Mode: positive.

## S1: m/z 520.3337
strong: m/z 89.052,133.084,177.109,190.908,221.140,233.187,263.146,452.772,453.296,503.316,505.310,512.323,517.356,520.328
Tentative composition C22H50NO12+. This scan alone may not settle the call. Much of the strong signal is not assigned to this ion. RT = 800 s

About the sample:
Species: Citrus sinensis
Instrument: maXis 4G
Material: leaf
Extract: ethanol (100%)
Title: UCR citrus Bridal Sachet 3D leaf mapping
